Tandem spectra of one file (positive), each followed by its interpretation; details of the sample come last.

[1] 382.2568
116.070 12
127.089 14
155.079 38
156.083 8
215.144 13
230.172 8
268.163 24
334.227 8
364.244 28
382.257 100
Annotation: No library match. No confident formula. Losses from the precursor: H2O to 364.244. Fragments with one fitting formula: 116.070 C5H10NO2+. Retention time: 2.8 min.

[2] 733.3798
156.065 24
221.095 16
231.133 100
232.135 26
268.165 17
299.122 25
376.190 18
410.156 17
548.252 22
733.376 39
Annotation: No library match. No confident formula. Retention time: 3.0 min.

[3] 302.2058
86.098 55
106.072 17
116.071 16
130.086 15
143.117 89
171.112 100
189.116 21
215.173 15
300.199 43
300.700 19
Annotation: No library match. Ranked ion formulas (unconfirmed): C14H28N3O4+ (57% of fragment height). Fragments with one fitting formula: 116.071 C5H10NO2+, 86.098 C5H12N+. Possible markers: 86.098 (leucine or isoleucine immonium). Retention time: 2.8 min.

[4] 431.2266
116.076 32
120.079 45
141.102 45 C7H13N2O+
169.097 100 C8H13N2O2+
211.137 17
263.139 28 C14H19N2O3+ (loss of C8H12N2O2)
316.157 26
344.242 16
357.064 16
431.228 67 C22H31N4O5+ (precursor)
Annotation: Likely formula C22H30N4O5 ([M+H]+, ion C22H31N4O5+). This scan alone may not settle the call. Retention time: 3.0 min.

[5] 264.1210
107.050 24 C7H7O+ (loss of C7H11NO3)
116.071 54 C5H10NO2+ (loss of C9H8O2)
212.093 6 C10H14NO4+ (loss of C4H4)
218.124 7
242.053 8
244.148 6
245.134 16
253.115 7
254.123 6
264.124 100 C14H18NO4+ (precursor)
Annotation: Likely formula C14H17NO4 ([M+H]+, ion C14H18NO4+). This scan alone may not settle the call. Retention time: 2.9 min.

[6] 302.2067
86.097 56 C5H12N+
116.067 14
132.101 29 C6H14NO2+ (loss of C8H14N2O2)
143.118 100 C7H15N2O+ (loss of C7H13NO3)
167.029 16
171.111 73 C8H15N2O2+ (loss of C6H13NO2)
189.125 22 C8H17N2O3+ (loss of C6H11NO)
256.192 16
300.201 24
302.209 53 C14H28N3O4+ (precursor)
Annotation: Likely formula C14H27N3O4 ([M+H]+, ion C14H28N3O4+). This scan alone may not settle the call. Retention time: 2.8 min.
Structure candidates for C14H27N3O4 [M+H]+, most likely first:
  Gly-Leu-Ile, CCC(C)C(NC(=O)C(CC(C)C)NC(=O)CN)C(=O)O: 6%
  Gly-Leu-Leu, CC(C)CC(NC(=O)C(CC(C)C)NC(=O)CN)C(=O)O: 5%
  CC(C)CC(N)C(=O)NCC(=O)NC(CC(C)C)C(=O)O: 4%
  Gly-Ile-Leu, CCC(C)C(NC(=O)CN)C(=O)NC(CC(C)C)C(=O)O: 4%
  Gly-Ile-Ile, CCC(C)C(NC(=O)C(NC(=O)CN)C(C)CC)C(=O)O: 4%
  none of these: 77%

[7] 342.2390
86.097 55 C5H12N+
95.085 23 C7H11+
134.094 28
185.165 40 C10H21N2O+ (loss of C7H11NO3)
211.141 57
213.164 29 C16H21+ (loss of CH11N3O4)
229.155 100 C11H21N2O3+ (loss of C6H11NO)
261.143 30
325.217 24
342.236 68 C17H32N3O4+ (precursor)
Annotation: Likely formula C17H31N3O4 ([M+H]+, ion C17H32N3O4+). This scan alone may not settle the call. Retention time: 2.9 min.
Structure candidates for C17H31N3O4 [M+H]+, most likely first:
  Leu-Pro-Ile, CCC(C)C(NC(=O)C1CCCN1C(=O)C(N)CC(C)C)C(=O)O: 4%
  diprotin A, CCC(C)C(N)C(=O)N1CCCC1C(=O)NC(C(=O)O)C(C)CC: 4%
  Leu-Pro-Leu, CC(C)CC(N)C(=O)N1CCCC1C(=O)NC(CC(C)C)C(=O)O: 3%
  none of these: 89%

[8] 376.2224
116.070 53 C5H10NO2+
120.082 51 C8H10N+
136.075 36 C8H10NO+
215.140 29 C10H19N2O3+ (loss of C10H11NO)
233.162 39
243.139 29 C16H19O2+ (loss of C4H11N3O2)
244.135 33 C15H18NO2+ (loss of C5H12N2O2)
261.156 66
374.218 30
376.223 100
Annotation: Tentative composition C20H30N3O4+. Retention time: 2.8 min.
Structure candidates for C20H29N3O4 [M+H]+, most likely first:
  Leu-Phe-Pro, CC(C)CC(N)C(=O)NC(Cc1ccccc1)C(=O)N1CCCC1C(=O)O: 21%
  Ile-Phe-Pro, CCC(C)C(N)C(=O)NC(Cc1ccccc1)C(=O)N1CCCC1C(=O)O: 14%
  Phe-Leu-Pro, CC(C)CC(NC(=O)C(N)Cc1ccccc1)C(=O)N1CCCC1C(=O)O: 5%
  none of these: 60%

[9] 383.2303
86.098 16 C5H12N+
116.073 30
123.057 33 C6H7N2O+
127.085 27
155.080 100 C7H11N2O2+
159.094 17
268.163 78 C13H22N3O3+ (loss of C5H9NO2)
270.177 17
381.188 16
383.229 44 C18H31N4O5+ (precursor)
Annotation: Likely formula C18H30N4O5 ([M+H]+, ion C18H31N4O5+). This scan alone may not settle the call. Retention time: 2.8 min.

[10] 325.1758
116.072 21 C5H10NO2+
164.070 55 C9H10NO2+ (loss of C7H15NO3)
182.080 100 C9H12NO3+ (loss of C7H13NO2)
183.083 30
195.141 10
199.126 9
215.144 9 C15H19O+ (loss of CH6N2O4)
241.123 12
303.270 10
323.173 10
Annotation: Tentative composition C16H25N2O5+. This ion alone may not settle the call. Retention time: 2.9 min.

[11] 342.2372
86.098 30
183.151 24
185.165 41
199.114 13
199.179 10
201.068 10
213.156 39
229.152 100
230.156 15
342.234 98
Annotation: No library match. No confident formula. Fragments with one fitting formula: 86.098 C5H12N+. Possible markers: 86.098 (leucine or isoleucine immonium). Retention time: 2.9 min.

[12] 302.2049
86.096 57 C5H12N+
116.070 21 C5H10NO2+ (loss of C9H18N2O2)
132.101 24 C6H14NO2+ (loss of C8H14N2O2)
143.119 100 C7H15N2O+ (loss of C7H13NO3)
171.112 38 C8H15N2O2+ (loss of C6H13NO2)
239.114 18
245.189 16
257.201 15
285.127 20
302.206 27 C14H28N3O4+ (precursor)
Annotation: Likely formula C14H27N3O4 ([M+H]+, ion C14H28N3O4+). This scan alone may not settle the call. Retention time: 2.8 min.
Structure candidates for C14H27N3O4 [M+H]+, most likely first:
  Gly-Leu-Ile, CCC(C)C(NC(=O)C(CC(C)C)NC(=O)CN)C(=O)O: 6%
  Gly-Leu-Leu, CC(C)CC(NC(=O)C(CC(C)C)NC(=O)CN)C(=O)O: 4%
  CC(C)CC(N)C(=O)NCC(=O)NC(CC(C)C)C(=O)O: 4%
  Gly-Ile-Leu, CCC(C)C(NC(=O)CN)C(=O)NC(CC(C)C)C(=O)O: 3%
  Gly-Ile-Ile, CCC(C)C(NC(=O)C(NC(=O)CN)C(C)CC)C(=O)O: 3%
  none of these: 80%

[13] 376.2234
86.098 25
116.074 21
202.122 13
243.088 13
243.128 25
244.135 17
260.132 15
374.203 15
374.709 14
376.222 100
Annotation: The ion is C20H30N3O4+. This scan alone may not settle the call. Retention time: 2.9 min.

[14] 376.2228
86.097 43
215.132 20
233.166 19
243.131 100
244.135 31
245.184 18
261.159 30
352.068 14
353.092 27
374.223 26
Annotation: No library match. Ranked ion formulas (unconfirmed): C20H30N3O4+ (65% of fragment height). Fragments with one fitting formula: 86.097 C5H12N+. Possible markers: 86.097 (leucine or isoleucine immonium). Retention time: 2.9 min.

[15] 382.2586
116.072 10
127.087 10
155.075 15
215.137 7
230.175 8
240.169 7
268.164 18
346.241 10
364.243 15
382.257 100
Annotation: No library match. No confident formula. Fragments with one fitting formula: 116.072 C5H10NO2+. Retention time: 2.8 min.

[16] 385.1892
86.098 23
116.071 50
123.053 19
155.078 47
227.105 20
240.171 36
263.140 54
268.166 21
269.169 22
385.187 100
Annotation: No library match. No confident formula. Fragments with one fitting formula: 116.071 C5H10NO2+, 86.098 C5H12N+. Possible markers: 86.098 (leucine or isoleucine immonium). Retention time: 2.9 min.

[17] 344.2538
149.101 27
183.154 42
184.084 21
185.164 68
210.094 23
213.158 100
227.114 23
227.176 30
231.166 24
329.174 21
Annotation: Tentative composition C17H34N3O4+. This scan alone may not settle the call. Retention time: 3.0 min.

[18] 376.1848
86.098 15 C5H12N+
87.100 6
120.082 8 C8H10N+
202.123 10 C13H16NO+ (loss of C6H10N2O4)
244.135 8 C15H18NO2+ (loss of C4H8N2O3)
261.157 7
279.135 16 C14H19N2O4+ (loss of C5H7NO)
351.085 6
374.194 8
376.184 100 C19H26N3O5+ (precursor)
Annotation: Likely formula C19H25N3O5 ([M+H]+, ion C19H26N3O5+). This scan alone may not settle the call. Retention time: 3.0 min.

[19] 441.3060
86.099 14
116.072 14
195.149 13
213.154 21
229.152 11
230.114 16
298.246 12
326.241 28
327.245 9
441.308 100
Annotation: Tentative composition C22H41N4O5+. This scan alone may not settle the call. Retention time: 2.9 min.

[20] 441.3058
116.072 10 C5H10NO2+
185.163 9 C10H21N2O+
196.132 5
229.155 15 C11H21N2O3+
298.247 10 C16H32N3O2+ (loss of C6H9NO3)
324.185 5
326.245 15 C17H32N3O3+ (loss of C5H9NO2)
327.249 5
439.270 5
441.305 100 C22H41N4O5+ (precursor)
Annotation: Likely formula C22H40N4O5 ([M+H]+, ion C22H41N4O5+). This scan alone may not settle the call. Retention time: 2.9 min.

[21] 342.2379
86.097 15 C5H12N+
110.076 13
190.014 14
211.145 20 C11H19N2O2+ (loss of C6H13NO2)
229.154 100 C11H21N2O3+ (loss of C6H11NO)
230.156 20
237.117 13
241.145 20 C13H21O4+ (loss of C4H11N3)
324.993 15
342.238 88 C17H32N3O4+ (precursor)
Annotation: Tentatively diprotin A, CCC(C)C(N)C(=O)N1CCCC1C(=O)NC(C(=O)O)C(C)CC or a related isomer (C17H31N3O4, [M+H]+). This scan alone may not settle the call. Retention time: 2.8 min.
Structure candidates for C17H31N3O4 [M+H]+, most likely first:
  diprotin A, CCC(C)C(N)C(=O)N1CCCC1C(=O)NC(C(=O)O)C(C)CC: 32%
  Leu-Pro-Ile, CCC(C)C(NC(=O)C1CCCN1C(=O)C(N)CC(C)C)C(=O)O: 4%
  Ile-Pro-Leu, CCC(C)C(N)C(=O)N1CCCC1C(=O)NC(CC(C)C)C(=O)O: 3%
  none of these: 61%

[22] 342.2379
86.097 21 C5H12N+
134.092 12 C4H12N3O2+
185.162 31
211.138 18
213.158 35 C11H21N2O2+ (loss of C6H11NO2)
225.157 11 C12H21N2O2+ (loss of C5H11NO2)
229.154 100 C11H21N2O3+ (loss of C6H11NO)
230.153 19 C15H20NO+ (loss of C2H12N2O3)
340.192 16
342.241 60 C17H32N3O4+ (precursor)
Annotation: Likely formula C17H31N3O4 ([M+H]+, ion C17H32N3O4+). Retention time: 2.9 min.
Structure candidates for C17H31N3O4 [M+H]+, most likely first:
  diprotin A, CCC(C)C(N)C(=O)N1CCCC1C(=O)NC(C(=O)O)C(C)CC: 21%
  Leu-Pro-Ile, CCC(C)C(NC(=O)C1CCCN1C(=O)C(N)CC(C)C)C(=O)O: 4%
  none of these: 75%

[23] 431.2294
86.098 25 C5H12N+
116.072 25 C5H10NO2+
120.081 44 C8H10N+
141.100 24
169.098 40 C8H13N2O2+
245.127 20 C14H17N2O2+ (loss of C8H14N2O3)
316.166 58 C17H22N3O3+ (loss of C5H9NO2)
410.652 17
429.231 29
431.228 100 C22H31N4O5+ (precursor)
Annotation: Likely formula C22H30N4O5 ([M+H]+, ion C22H31N4O5+). This scan alone may not settle the call. Retention time: 3.1 min.
Structure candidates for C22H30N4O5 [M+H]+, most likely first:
  CC(N)C(=O)N1CCCC1C(=O)NC(Cc1ccccc1)C(=O)N1CCCC1C(=O)O (in silico): 7%
  CC(NC(=O)C1CCCN1)C(=O)NC(Cc1ccccc1)C(=O)N1CCCC1C(=O)O (in silico): 3%
  none of these: 90%

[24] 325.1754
116.070 16 C5H10NO2+
136.076 26 C8H10NO+ (loss of C8H15NO4)
164.070 80 C9H10NO2+ (loss of C7H15NO3)
165.072 11
182.079 100
183.081 11
211.108 10 C10H15N2O3+ (loss of C6H10O2)
229.155 33 C11H21N2O3+ (loss of C5H4O2)
262.111 11
323.187 22
Annotation: Tentative composition C16H25N2O5+. This ion alone may not settle the call. Retention time: 2.9 min.

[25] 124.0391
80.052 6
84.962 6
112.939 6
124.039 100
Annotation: Tentative composition C6H6NO2+. Retention time: 3.0 min.

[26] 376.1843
116.071 32 C5H10NO2+
120.086 12
136.076 14 C8H10NO+
166.049 11 C8H8NO3+
261.159 12 C15H21N2O2+ (loss of C4H5NO3)
279.138 24
348.192 11 C18H26N3O4+ (loss of CO)
355.185 14
374.201 13
376.183 100 C19H26N3O5+ (precursor)
Annotation: Likely formula C19H25N3O5 ([M+H]+, ion C19H26N3O5+). This scan alone may not settle the call. Retention time: 3.0 min.

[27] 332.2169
116.073 13
132.104 11 C6H14NO2+
133.103 10
173.128 100 C8H17N2O2+ (loss of C7H13NO3)
188.069 10
201.122 54 C9H17N2O3+ (loss of C6H13NO2)
202.127 21
215.137 13 C10H19N2O3+ (loss of C5H11NO2)
330.213 11
332.219 15 C15H30N3O5+ (precursor)
Annotation: The ion is C15H30N3O5+. This scan alone may not settle the call. Retention time: 2.8 min.
Structure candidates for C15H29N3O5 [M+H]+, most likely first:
  Ser-Leu-Leu, CC(C)CC(NC(=O)C(CC(C)C)NC(=O)C(N)CO)C(=O)O: 16%
  Ser-Ile-Ile, CCC(C)C(NC(=O)C(NC(=O)C(N)CO)C(C)CC)C(=O)O: 13%
  Ser-Ile-Leu, CCC(C)C(NC(=O)C(N)CO)C(=O)NC(CC(C)C)C(=O)O: 9%
  Ser-Leu-Ile, CCC(C)C(NC(=O)C(CC(C)C)NC(=O)C(N)CO)C(=O)O: 7%
  none of these: 55%

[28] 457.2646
116.071 26 C5H10NO2+
120.082 24 C8H10N+
213.119 54 C5H17N4O5+
215.106 25 C14H15O2+
215.137 84 C10H19N2O3+
243.136 34
325.198 23
342.201 74 C16H28N3O5+ (loss of C5H9NO2)
343.201 23
457.265 100 C21H37N4O7+ (precursor)
Annotation: Likely formula C21H36N4O7 ([M+H]+, ion C21H37N4O7+). This scan alone may not settle the call. Retention time: 2.9 min.

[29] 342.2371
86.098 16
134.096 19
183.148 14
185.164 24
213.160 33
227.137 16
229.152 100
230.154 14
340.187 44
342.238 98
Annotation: Tentative composition C17H32N3O4+. Retention time: 2.9 min.

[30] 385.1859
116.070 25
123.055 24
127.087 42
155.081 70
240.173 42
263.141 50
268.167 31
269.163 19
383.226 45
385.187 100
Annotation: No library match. No confident formula. Fragments with one fitting formula: 116.070 C5H10NO2+. Retention time: 2.8 min.

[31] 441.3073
116.071 15 C5H10NO2+
185.166 9 C10H21N2O+
195.149 20 C11H19N2O+
196.130 8 C6H18N3O4+
213.160 8 C11H21N2O2+
215.143 7 C15H19O+
229.153 29 C11H21N2O3+
298.250 13
326.240 33
441.307 100 C22H41N4O5+ (precursor)
Annotation: Tentative composition C22H41N4O5+. Retention time: 2.9 min.

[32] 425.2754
116.070 10 C5H10NO2+
169.133 13 C9H17N2O+
183.149 22 C10H19N2O+
211.143 56 C11H19N2O2+
213.122 8 C10H17N2O3+
215.137 10 C10H19N2O3+
310.208 67
311.209 10
392.214 6
425.276 100 C21H37N4O5+ (precursor)
Annotation: Likely formula C21H36N4O5 ([M+H]+, ion C21H37N4O5+). Retention time: 3.1 min.
Structure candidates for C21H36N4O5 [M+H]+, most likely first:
  CC(C)CC(N)C(=O)N1CCCC1C(=O)NC(C(=O)N1CCCC1C(=O)O)C(C)C (in silico): 7%
  CCC(C)C(N)C(=O)N1CCCC1C(=O)NC(C(=O)N1CCCC1C(=O)O)C(C)C (in silico): 5%
  none of these: 88%

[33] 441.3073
116.073 21
195.146 27 C6H19N4O3+
211.105 25 C5H15N4O5+
298.247 24 C16H32N3O2+ (loss of C6H9NO3)
324.191 42 C16H26N3O4+ (loss of C6H15NO)
326.206 21 C16H28N3O4+ (loss of C6H13NO)
326.244 38 C17H32N3O3+ (loss of C5H9NO2)
439.185 24
439.258 27
441.307 100 C22H41N4O5+ (precursor)
Annotation: Likely formula C22H40N4O5 ([M+H]+, ion C22H41N4O5+). This scan alone may not settle the call. Retention time: 3.0 min.

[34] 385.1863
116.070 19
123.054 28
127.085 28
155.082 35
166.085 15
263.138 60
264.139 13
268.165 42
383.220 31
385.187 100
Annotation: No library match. Ranked ion formulas (unconfirmed): C20H25N4O4+ (86% of fragment height). Fragments with one fitting formula: 116.070 C5H10NO2+. Retention time: 2.8 min.

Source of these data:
Sample origin: Mus musculus
Instrument: maXis
Study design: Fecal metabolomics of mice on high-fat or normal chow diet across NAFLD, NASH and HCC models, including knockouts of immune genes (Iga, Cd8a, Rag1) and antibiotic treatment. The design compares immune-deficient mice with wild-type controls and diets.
Sample metadata: strain: C57Bl/6; method: reverse phase C18, ESI positive, maXis Impact HD; treatment: high-fat diet; time: 6 months; health: T1d, NASH driven HCC; extract: ethanol-water (9:1); material: feces; antibiotics: none
Data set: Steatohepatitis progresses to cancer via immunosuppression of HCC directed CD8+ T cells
